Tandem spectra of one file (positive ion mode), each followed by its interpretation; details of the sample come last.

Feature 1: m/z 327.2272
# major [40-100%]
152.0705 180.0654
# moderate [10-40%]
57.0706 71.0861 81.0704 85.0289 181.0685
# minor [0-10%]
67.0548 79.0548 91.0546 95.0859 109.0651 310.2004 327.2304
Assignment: Ion C17H31N2O4+, likely [M+NH4]+ of C17H27NO4; structure open. (p = 0.81). Observed at 158 s.
Peak assignments: 57.0706: C4H9+ | 67.0548: C5H7+ | 71.0861: C5H11+ | 79.0548: C6H7+ | 81.0704: C6H9+ | 85.0289: C4H5O2+ | 91.0546: C7H7+ | 95.0859: C7H11+ | 109.0651: C7H9O+ | 152.0705: C8H10NO2+ | 327.2304: C17H31N2O4+ (precursor)

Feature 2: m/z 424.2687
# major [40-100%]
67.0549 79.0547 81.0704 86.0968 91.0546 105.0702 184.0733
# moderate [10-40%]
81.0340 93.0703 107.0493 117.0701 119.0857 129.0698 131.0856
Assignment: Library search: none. Formula candidates: C23H38NO6+, score 0.85. Under C23H38NO6+: fragment formulas: 131.0856 C10H11+, 129.0698 C10H9+, 119.0857 C9H11+, 117.0701 C9H9+, 107.0493 C7H7O+, 105.0702 C8H9+, 93.0703 C7H9+, 91.0546 C7H7+, 81.0704 C6H9+, 81.0340 C5H5O+, 79.0547 C6H7+, 67.0549 C5H7+. Observed at 160 s.

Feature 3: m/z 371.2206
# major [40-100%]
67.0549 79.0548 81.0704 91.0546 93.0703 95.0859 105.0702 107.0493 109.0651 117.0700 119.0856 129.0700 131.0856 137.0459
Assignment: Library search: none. No confident formula. Fragments with one fitting formula: 131.0856 C10H11+, 129.0700 C10H9+, 119.0856 C9H11+, 117.0700 C9H9+, 109.0651 C7H9O+, 107.0493 C7H7O+, 105.0702 C8H9+, 95.0859 C7H11+, 93.0703 C7H9+, 91.0546 C7H7+, 81.0704 C6H9+, 79.0548 C6H7+, 67.0549 C5H7+. Possible markers: 91.0546 (benzyl or tropylium). Observed at 161 s.

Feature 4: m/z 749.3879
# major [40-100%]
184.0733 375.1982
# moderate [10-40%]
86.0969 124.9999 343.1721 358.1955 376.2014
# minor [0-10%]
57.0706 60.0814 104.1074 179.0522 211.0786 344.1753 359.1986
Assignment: The ion at 375.1982 would be the monomer if this is a proton-bound dimer. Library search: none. No confident formula. Fragments with one fitting formula: 86.0969 C5H12N+, 57.0706 C4H9+. Observed at 167 s.

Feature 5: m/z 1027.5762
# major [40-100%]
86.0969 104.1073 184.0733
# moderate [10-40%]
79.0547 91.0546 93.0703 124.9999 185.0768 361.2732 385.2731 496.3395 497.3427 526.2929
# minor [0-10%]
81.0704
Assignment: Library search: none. No confident formula. Fragments with one fitting formula: 104.1073 C5H14NO+, 93.0703 C7H9+, 91.0546 C7H7+, 86.0969 C5H12N+, 81.0704 C6H9+, 79.0547 C6H7+. Possible markers: 104.1073 (choline). Observed at 170 s.

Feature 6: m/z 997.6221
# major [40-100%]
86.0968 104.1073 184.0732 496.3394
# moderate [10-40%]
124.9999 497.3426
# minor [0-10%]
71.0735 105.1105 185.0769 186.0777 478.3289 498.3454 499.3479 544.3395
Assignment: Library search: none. No confident formula. Fragments with one fitting formula: 104.1073 C5H14NO+, 86.0968 C5H12N+. Possible markers: 104.1073 (choline). Observed at 171 s.

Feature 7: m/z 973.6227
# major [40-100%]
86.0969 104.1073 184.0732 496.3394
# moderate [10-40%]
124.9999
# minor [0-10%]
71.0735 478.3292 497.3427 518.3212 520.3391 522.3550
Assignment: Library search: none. No confident formula. Fragments with one fitting formula: 104.1073 C5H14NO+, 86.0969 C5H12N+. Possible markers: 104.1073 (choline). Observed at 171 s.

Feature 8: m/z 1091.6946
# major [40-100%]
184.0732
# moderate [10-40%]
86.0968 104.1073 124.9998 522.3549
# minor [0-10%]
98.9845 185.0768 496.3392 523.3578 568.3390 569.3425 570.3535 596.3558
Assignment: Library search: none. No confident formula. Fragments with one fitting formula: 104.1073 C5H14NO+, 86.0968 C5H12N+. Possible markers: 104.1073 (choline). Observed at 173 s.

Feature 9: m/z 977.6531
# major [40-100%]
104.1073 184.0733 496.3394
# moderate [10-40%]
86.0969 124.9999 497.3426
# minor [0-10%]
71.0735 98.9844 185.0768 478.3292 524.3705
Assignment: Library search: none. No confident formula. Fragments with one fitting formula: 104.1073 C5H14NO+, 86.0969 C5H12N+. Possible markers: 104.1073 (choline). Observed at 178 s.

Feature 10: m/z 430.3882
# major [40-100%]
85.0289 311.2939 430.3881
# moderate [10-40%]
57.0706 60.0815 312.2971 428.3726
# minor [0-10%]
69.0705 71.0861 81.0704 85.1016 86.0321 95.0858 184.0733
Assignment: Tentative composition C25H52NO4+. This scan alone may not settle the call. (p = 0.88). Observed at 178 s.
Peak assignments: 57.0706: C4H9+ | 60.0815: C3H10N+ | 69.0705: C5H9+ | 71.0861: C5H11+ | 81.0704: C6H9+ | 85.0289: C4H5O2+ | 85.1016: C6H13+ | 95.0858: C7H11+ | 311.2939: C20H39O2+ | 430.3881: C25H52NO4+ (precursor)
Chance of each structure for C25H52NO4 [M]+: 0.30 bis(2-hydroxyethyl)-methyl-(2-octadecanoyloxyethyl)azanium, CCCCCCCCCCCCCCCCCC(=O)OCC[N+](C)(CCO)CCO | 0.70 not listed

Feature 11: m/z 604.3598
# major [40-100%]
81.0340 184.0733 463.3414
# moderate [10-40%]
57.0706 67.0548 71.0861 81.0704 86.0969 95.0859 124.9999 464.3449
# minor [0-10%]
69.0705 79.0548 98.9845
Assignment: Tentative composition C30H55NO9P+. Likely class: Glycerophospholipids. (p = 0.79). Observed at 180 s.
Peak assignments: 57.0706: C4H9+ | 67.0548: C5H7+ | 69.0705: C5H9+ | 71.0861: C5H11+ | 79.0548: C6H7+ | 81.0340: C5H5O+ | 81.0704: C6H9+ | 86.0969: C5H12N+ | 95.0859: C7H11+ | 98.9845: H4O4P+ | 124.9999: C2H6O4P+ | 463.3414: C28H47O5+

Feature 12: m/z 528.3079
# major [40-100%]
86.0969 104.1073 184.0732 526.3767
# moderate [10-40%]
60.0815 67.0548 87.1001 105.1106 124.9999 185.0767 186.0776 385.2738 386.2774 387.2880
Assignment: Tentative composition C27H47NO7P+. The call may need more than this one scan. (p = 0.60). Observed at 181 s.
Peak assignments: 60.0815: C3H10N+ | 67.0548: C5H7+ | 86.0969: C5H12N+ | 104.1073: C5H14NO+ | 124.9999: C2H6O4P+

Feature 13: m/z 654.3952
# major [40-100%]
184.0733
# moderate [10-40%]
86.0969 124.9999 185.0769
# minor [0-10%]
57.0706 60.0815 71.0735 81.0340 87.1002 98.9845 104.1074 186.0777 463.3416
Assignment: Tentative composition C31H61NO11P+. This ion alone may not settle the call. (p = 0.87). Observed at 181 s.
Peak assignments: 60.0815: C3H10N+ | 81.0340: C5H5O+ | 86.0969: C5H12N+ | 124.9999: C2H6O4P+ | 463.3416: C28H47O5+

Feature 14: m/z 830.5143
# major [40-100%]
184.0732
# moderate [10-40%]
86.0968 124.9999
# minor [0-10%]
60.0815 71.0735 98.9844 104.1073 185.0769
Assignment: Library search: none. No confident formula. Fragments with one fitting formula: 86.0968 C5H12N+, 60.0815 C3H10N+. Observed at 181 s.

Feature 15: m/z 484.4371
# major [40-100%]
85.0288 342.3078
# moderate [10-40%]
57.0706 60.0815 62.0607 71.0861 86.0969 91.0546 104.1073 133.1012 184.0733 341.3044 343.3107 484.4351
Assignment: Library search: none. No confident formula. Fragments with one fitting formula: 133.1012 C10H13+, 104.1073 C5H14NO+, 91.0546 C7H7+, 86.0969 C5H12N+, 85.0288 C4H5O2+, 71.0861 C5H11+, 62.0607 C2H8NO+, 60.0815 C3H10N+, 57.0706 C4H9+. Possible markers: 85.0288 (the acylcarnitine marker). Observed at 193 s.

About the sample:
Organism or sample type: Mus musculus
Mass spectrometer: Q Exactive
Study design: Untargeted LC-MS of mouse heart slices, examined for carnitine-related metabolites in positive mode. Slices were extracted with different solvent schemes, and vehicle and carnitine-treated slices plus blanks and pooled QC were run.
Extract: methanol-water (1:1)
Method: C8 column, positive mode, Q Exactive
Latitude and longitude as deposited: 35.19 N, 97.44 W
Material: heart slices
Title: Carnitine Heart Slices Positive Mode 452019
